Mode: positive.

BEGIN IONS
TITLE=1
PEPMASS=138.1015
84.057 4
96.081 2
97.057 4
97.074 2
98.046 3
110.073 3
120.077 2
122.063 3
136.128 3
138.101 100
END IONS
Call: The ion is C7H12N3+. This scan alone may not settle the call. It comes off at 874 s.

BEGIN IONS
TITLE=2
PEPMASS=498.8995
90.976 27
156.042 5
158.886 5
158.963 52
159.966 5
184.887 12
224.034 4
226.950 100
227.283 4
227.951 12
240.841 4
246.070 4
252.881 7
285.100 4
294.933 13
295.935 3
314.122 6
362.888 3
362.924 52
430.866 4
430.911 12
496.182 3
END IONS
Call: Reads as inorganic or metal-containing ion. It comes off at 875 s.

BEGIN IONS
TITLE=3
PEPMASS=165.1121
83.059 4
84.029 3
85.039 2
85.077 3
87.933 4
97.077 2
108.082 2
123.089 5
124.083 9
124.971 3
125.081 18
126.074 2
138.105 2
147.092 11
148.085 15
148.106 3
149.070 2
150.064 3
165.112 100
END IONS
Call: Best ion formula, uncertain: C8H13N4+. This scan alone may not settle the call. It comes off at 875 s.

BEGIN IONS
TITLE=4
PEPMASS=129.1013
87.077 5
87.091 8 C4H11N2+
88.076 5 C4H10NO+
127.086 3
129.100 100 C6H13N2O+ (precursor)
END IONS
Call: Best ion formula, uncertain: C6H13N2O+. It comes off at 875 s.

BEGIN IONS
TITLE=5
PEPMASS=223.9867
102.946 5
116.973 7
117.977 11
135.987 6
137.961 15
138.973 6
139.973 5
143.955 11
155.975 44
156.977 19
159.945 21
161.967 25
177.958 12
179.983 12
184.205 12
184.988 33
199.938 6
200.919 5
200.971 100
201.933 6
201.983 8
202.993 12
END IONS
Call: Reads as inorganic or metal-containing ion. It comes off at 878 s.

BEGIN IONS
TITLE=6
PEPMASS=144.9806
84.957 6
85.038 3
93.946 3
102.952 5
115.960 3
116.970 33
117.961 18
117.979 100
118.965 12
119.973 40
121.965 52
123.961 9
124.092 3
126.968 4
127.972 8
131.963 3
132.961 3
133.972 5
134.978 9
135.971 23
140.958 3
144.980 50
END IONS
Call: Reads as inorganic or metal-containing ion. It comes off at 879 s.

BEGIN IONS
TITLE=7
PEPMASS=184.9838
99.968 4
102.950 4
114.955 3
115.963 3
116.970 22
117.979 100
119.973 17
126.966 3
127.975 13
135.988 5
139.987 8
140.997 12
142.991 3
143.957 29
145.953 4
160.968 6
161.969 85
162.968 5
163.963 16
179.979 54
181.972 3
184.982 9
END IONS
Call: Reads as inorganic or metal-containing ion. It comes off at 880 s.

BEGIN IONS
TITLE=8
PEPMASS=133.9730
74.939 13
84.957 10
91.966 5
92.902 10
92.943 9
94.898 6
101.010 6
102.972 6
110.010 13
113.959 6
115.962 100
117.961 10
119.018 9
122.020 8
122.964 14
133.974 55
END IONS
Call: Reads as inorganic or metal-containing ion. It comes off at 880 s.

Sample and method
Organism: Citrus sinensis
Instrument: maXis 4G
Study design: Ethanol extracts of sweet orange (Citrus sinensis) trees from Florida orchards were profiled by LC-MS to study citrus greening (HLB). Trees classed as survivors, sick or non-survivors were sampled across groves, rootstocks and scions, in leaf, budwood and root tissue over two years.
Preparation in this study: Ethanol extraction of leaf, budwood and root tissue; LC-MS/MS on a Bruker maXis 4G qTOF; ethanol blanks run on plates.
Extract: ethanol
Health: Survivor
Setting: orchard grove
Disease rating: 2.5
Strain: Parson Brown scion
Genotype: rootstock Sour Orange
Material: Roots
Project: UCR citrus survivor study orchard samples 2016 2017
